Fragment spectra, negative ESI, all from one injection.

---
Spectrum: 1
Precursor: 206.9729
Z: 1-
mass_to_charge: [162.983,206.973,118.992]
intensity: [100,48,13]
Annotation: Reads as inorganic or metal-containing ion. Estimated probability 0.80. Retention 900 s. Collision energy 25.

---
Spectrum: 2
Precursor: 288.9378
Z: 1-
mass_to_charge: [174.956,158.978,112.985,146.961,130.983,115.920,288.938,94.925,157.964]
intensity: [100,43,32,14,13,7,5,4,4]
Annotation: Reads as inorganic or metal-containing ion. Estimated probability 0.80. Retention 900 s. Collision energy 25.

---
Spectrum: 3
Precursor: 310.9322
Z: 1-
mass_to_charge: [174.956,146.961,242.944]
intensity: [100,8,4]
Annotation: Reads as inorganic or metal-containing ion. Estimated probability 0.80. Retention 901 s. Collision energy 25.

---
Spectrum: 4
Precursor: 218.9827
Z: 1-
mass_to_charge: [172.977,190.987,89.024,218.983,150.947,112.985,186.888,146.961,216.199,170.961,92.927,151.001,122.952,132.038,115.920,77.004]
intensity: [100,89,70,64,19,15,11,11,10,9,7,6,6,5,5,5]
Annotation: Reads as inorganic or metal-containing ion. Estimated probability 0.80. Retention 902 s. Collision energy 25.

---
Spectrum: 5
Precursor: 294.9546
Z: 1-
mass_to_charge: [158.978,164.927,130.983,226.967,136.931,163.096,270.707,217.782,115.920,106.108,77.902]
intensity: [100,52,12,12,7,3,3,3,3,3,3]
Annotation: Reads as inorganic or metal-containing ion. Estimated probability 0.80. Retention 902 s. Collision energy 25.

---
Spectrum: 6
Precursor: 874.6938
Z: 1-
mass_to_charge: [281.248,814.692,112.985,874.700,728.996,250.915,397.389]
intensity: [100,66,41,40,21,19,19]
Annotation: Ion formula C49H97NO9P-; adduct and structure open. A better scan would help confirm this. Retention 902 s. Collision energy 25.

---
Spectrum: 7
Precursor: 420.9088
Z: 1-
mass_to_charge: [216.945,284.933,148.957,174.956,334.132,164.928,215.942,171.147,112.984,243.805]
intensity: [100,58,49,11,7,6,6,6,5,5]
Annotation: Reads as inorganic or metal-containing ion. Estimated probability 0.80. Retention 902 s. Collision energy 25.

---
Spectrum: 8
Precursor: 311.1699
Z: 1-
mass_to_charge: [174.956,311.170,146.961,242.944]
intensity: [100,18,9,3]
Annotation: Best ion formula, uncertain: C17H27O3S-. This spectrum alone may not be enough to confirm it. Some main peaks are unassigned, so the spectrum may be mixed. The spectrum may be mixed. Retention 902 s. Collision energy 25.

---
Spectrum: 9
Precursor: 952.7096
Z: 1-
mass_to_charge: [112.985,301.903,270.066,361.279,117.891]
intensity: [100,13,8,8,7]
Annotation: Best ion formula, uncertain: C52H99NNaO12-. This ion alone may not settle the call. Retention 902 s. Collision energy 25.

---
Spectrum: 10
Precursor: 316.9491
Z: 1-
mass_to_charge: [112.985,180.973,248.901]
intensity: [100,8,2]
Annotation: Reads as inorganic or metal-containing ion. Estimated probability 0.80. Retention 903 s. Collision energy 25.

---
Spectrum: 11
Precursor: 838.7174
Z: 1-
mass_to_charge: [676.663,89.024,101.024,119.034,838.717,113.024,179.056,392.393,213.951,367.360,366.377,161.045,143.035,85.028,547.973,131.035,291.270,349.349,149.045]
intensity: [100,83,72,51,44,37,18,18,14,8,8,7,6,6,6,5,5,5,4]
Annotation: Likely formula C50H97NO8 ([M-H]-, ion C50H96NO8-). Retention 903 s. Collision energy 25.

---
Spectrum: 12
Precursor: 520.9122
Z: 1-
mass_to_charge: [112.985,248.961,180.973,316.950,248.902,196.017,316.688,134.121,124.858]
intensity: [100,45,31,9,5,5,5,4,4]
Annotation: Reads as inorganic or metal-containing ion. Estimated probability 0.80. Retention 903 s. Collision energy 25.

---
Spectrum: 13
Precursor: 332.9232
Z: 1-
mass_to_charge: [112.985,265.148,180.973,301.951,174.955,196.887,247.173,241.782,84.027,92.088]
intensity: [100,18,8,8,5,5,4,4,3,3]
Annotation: Reads as inorganic or metal-containing ion. A better scan would help confirm this. Estimated probability 0.78. Retention 903 s. Collision energy 25.

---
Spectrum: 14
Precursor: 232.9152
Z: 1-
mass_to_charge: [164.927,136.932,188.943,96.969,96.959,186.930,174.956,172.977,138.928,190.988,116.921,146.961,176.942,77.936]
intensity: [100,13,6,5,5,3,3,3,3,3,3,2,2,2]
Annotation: Reads as inorganic or metal-containing ion. Estimated probability 0.80. Retention 904 s. Collision energy 25.

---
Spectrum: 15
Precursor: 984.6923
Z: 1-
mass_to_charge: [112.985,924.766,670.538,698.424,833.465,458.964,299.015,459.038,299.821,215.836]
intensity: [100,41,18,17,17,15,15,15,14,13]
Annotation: Best ion formula, uncertain: C52H100NNaO12P-. This ion alone may not settle the call. Retention 904 s. Collision energy 25.

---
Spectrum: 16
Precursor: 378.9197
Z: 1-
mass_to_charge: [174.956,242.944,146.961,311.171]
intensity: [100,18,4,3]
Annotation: Reads as inorganic or metal-containing ion. Estimated probability 0.80. Retention 904 s. Collision energy 25.

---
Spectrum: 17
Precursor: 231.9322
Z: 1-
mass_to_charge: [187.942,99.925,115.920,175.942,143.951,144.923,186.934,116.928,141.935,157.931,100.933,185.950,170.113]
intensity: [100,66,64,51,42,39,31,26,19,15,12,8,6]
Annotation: Reads as inorganic or metal-containing ion. Estimated probability 0.80. Retention 904 s. Collision energy 25.

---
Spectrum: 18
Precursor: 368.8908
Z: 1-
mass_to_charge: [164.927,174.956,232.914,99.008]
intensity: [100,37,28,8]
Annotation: Reads as inorganic or metal-containing ion. Estimated probability 0.80. Retention 905 s. Collision energy 25.

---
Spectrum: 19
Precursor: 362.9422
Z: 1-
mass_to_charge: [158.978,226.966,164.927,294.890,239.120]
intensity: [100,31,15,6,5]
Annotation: Reads as inorganic or metal-containing ion. Estimated probability 0.80. Retention 905 s. Collision energy 25.

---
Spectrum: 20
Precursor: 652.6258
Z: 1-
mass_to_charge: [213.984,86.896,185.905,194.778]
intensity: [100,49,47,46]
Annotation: Reads as inorganic or metal-containing ion. Estimated probability 0.65. Retention 905 s. Collision energy 25.

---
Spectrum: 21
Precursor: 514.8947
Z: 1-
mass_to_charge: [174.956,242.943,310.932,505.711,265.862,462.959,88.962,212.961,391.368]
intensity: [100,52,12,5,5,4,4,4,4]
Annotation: Reads as inorganic or metal-containing ion. Estimated probability 0.80. Retention 905 s. Collision energy 25.

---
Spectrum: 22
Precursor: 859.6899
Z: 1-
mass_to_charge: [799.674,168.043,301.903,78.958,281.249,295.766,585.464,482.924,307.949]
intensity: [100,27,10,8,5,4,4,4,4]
ion: ["C46H92N2O6P-","C4H11NO4P-",null,null,"C18H33O2-",null,"C29H66N2O7P-",null,null]
Annotation: Likely formula C47H95N2O6P ([M+HCOO]-, ion C48H96N2O8P-). Estimated probability 0.88. Retention 907 s. Collision energy 25.

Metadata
Organism: Homo sapiens
MS platform: ABI Sciex 6600 TripleTOF
Genotype: wild type
Strain: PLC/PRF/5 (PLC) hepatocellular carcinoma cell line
Material: Cultured cells
Run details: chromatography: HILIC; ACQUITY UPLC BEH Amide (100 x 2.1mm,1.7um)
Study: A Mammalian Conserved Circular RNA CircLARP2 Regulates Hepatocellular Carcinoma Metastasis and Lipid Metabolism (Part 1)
